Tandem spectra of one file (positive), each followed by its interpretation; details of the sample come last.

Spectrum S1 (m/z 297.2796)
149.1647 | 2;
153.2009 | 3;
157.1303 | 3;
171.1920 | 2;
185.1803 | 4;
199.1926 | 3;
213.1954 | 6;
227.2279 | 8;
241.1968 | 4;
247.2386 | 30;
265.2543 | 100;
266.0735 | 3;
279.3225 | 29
Tentatively the lipid FA 18:1 methyl ester (C19H36O2, [M+H]+). Estimated probability 0.57. It comes off at 1605 s.
Peak assignments: 265.2543 C18H33O+

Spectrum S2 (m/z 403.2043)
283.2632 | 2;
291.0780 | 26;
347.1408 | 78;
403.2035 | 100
Tentative composition C23H32O4P+. Estimated probability 0.60. It comes off at 1622 s.
Peak assignments: 291.0780 C15H16O4P+; 347.1408 C19H24O4P+; 403.2035 C23H32O4P+ precursor
Possible structures for C23H31O4P [M+H]+ (probability): 0.16 Cc1cc2c(c(C(C)(C)C)c1)OP(=O)(O)Oc1c(cc(C)cc1C(C)(C)C)C2; 0.84 not listed

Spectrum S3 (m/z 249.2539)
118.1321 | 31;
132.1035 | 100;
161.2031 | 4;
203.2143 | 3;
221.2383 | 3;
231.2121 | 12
Not annotated. It comes off at 1681 s.

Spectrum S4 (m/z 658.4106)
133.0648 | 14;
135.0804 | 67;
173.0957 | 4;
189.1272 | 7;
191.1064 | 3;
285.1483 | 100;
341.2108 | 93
Ion C41H56NO6+, likely [M+NH4]+ of C41H52O6; structure open. Likely class: Benzene and substituted derivatives. Estimated probability 0.87. It comes off at 1706 s.
Peak assignments: 133.0648 C9H9O+; 135.0804 C9H11O+; 189.1272 C13H17O+; 285.1483 C18H21O3+; 341.2108 C22H29O3+
Possible structures for C41H52O6 [M+NH4]+ (probability): 0.22 CC(C)(C)c1ccc(OCC(O)COc2ccc(C(C)(C)c3ccc(OCC(O)COc4ccc(C(C)(C)C)cc4)cc3)cc2)cc1 (in silico); 0.78 not listed

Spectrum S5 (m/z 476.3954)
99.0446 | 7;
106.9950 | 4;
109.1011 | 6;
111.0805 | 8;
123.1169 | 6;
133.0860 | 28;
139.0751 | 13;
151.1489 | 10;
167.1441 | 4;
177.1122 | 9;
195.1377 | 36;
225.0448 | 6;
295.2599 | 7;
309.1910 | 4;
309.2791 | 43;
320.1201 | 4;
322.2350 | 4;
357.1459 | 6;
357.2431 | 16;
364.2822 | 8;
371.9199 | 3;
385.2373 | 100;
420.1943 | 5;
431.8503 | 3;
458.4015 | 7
Ion C26H54NO6+, likely [M+NH4]+ of C26H50O6; structure open. It comes off at 1618 s.

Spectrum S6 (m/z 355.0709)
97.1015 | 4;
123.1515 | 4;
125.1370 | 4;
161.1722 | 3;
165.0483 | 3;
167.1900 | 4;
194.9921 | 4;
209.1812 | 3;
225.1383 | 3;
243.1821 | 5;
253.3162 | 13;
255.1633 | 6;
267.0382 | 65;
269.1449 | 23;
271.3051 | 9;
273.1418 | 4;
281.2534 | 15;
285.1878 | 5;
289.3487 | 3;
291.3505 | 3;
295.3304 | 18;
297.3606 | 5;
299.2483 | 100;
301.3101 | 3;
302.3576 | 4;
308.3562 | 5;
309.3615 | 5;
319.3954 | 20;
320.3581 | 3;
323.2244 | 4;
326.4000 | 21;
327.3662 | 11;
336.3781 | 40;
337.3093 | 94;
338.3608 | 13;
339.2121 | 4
Likely siloxane background ion. A better scan would help confirm this. Estimated probability 0.93. It comes off at 1661 s.

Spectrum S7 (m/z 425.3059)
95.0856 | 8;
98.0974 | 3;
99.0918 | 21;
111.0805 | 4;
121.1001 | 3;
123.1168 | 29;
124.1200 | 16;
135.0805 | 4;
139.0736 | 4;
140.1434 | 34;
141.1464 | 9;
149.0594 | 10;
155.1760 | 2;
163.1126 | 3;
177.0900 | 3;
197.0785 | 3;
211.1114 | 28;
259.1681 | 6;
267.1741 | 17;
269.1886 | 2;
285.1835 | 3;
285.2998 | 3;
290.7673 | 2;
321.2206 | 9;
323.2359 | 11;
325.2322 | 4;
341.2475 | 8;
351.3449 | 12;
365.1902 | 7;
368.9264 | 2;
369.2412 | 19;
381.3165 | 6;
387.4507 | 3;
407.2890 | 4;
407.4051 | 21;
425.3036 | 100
Precursor loses CO2 to 381.3165, C4H8 to 369.2412. Fragments with one fitting formula: 140.1434 C9H18N+, 99.0918 C5H11N2+, 98.0974 C6H12N+. It comes off at 1677 s.

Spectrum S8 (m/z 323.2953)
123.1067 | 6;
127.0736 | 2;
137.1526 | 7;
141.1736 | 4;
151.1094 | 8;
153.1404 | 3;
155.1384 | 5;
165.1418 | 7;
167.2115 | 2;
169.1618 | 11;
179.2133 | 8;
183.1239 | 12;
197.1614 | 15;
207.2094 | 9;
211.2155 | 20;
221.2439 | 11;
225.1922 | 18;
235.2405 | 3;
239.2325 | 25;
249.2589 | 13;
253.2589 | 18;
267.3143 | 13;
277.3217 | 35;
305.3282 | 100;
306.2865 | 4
The ion is C21H39O2+. A better scan would help confirm this. Much of the strong signal is not assigned to this ion. It comes off at 1710 s.

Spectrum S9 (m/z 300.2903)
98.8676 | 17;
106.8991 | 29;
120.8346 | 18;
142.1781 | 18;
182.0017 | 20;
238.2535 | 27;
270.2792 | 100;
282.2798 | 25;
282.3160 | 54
Precursor loses H2O to 282.2798, CH2O to 270.2792. It comes off at 1687 s.

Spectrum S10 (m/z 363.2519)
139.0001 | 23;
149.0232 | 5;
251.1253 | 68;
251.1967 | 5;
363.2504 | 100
[M+Na]+ of C20H36O4; probably Bis(2-ethylhexyl), CCCCC(CC)COC(=O)C=CC(=O)OCC(CC)CCCC or a near isomer. Likely class: Fatty Acyls. Estimated probability 0.76. It comes off at 1692 s.
Peak assignments: 139.0001 C4H4NaO4+; 251.1253 C12H20NaO4+; 251.1967 C14H28NaO2+; 363.2504 C20H36NaO4+ precursor
Possible structures for C20H36O4 [M+Na]+ (probability): 0.48 Bis(2-ethylhexyl), CCCCC(CC)COC(=O)C=CC(=O)OCC(CC)CCCC; 0.07 2-Butenedioic acid (2Z)-, dioctyl ester, CCCCCCCCOC(=O)C=CC(=O)OCCCCCCCC; 0.03 bis(6-methylheptyl) (Z)-but-2-enedioate, CC(C)CCCCCOC(=O)C=CC(=O)OCCCCCC(C)C; 0.42 not listed

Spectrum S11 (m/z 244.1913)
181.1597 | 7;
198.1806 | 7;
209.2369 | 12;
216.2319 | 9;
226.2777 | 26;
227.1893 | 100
The ion is C13H26NO3+. A better scan would help confirm this. Estimated probability 0.98. It comes off at 1607 s.
Peak assignments: 181.1597 C12H21O+

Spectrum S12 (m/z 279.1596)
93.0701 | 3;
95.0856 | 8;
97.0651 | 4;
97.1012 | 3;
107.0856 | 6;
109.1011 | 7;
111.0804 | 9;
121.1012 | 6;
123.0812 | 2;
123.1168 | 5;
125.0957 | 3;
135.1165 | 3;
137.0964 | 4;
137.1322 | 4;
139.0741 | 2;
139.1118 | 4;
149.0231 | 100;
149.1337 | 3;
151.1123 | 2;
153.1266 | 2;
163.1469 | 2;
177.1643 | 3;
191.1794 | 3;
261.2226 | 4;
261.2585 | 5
Ion C16H23O4+, likely [M+H]+ of C16H22O4; structure open. Likely class: Benzene and substituted derivatives. Estimated probability 0.91. It comes off at 1613 s.
Peak assignments: 95.0856 C7H11+; 107.0856 C8H11+; 109.1011 C8H13+; 111.0804 C7H11O+; 121.1012 C9H13+; 123.1168 C9H15+; 137.0964 C9H13O+; 149.0231 C8H5O3+
Possible structures for C16H22O4 [M+H]+ (probability): 0.30 Dibutyl phthalate, CCCCOC(=O)c1ccccc1C(=O)OCCCC; 0.07 Diisobutyl phthalate, CC(C)COC(=O)c1ccccc1C(=O)OCC(C)C; 0.05 MEHP, CCCCC(CC)COC(=O)c1ccccc1C(=O)O; 0.58 not listed

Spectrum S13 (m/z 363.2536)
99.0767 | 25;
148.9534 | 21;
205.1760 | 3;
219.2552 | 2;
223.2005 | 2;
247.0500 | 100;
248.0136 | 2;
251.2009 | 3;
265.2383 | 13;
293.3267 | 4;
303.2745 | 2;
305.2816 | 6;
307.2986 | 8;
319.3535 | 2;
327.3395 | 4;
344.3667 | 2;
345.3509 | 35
The ion is C22H35O4+. A better scan would help confirm this. Much of the strong signal is not assigned to this ion. It comes off at 1635 s.

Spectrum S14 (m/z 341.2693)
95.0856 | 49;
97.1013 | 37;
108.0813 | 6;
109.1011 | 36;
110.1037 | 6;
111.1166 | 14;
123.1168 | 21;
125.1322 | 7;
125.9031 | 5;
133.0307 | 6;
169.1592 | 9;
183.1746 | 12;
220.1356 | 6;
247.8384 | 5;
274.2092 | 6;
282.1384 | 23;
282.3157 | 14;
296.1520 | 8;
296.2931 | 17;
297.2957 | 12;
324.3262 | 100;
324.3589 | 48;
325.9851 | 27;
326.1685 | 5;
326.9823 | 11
The ion is C20H37O4+. This ion alone may not settle the call. Much of the strong signal is not assigned to this ion. It comes off at 1694 s.

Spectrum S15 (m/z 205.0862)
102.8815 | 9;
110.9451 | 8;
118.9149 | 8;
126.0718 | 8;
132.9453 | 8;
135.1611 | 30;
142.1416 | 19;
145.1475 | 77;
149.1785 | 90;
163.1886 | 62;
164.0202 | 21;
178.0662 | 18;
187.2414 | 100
The ion is C12H13O3+. A better scan would help confirm this. Much of the strong signal is not assigned to this ion. It comes off at 1645 s.

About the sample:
Organism or sample type: Homo sapiens
Mass spectrometer: LTQ Orbitrap Velos
Treatment: mock infection (control)
Time: 48 h
Material: primary lung fibroblasts
Method: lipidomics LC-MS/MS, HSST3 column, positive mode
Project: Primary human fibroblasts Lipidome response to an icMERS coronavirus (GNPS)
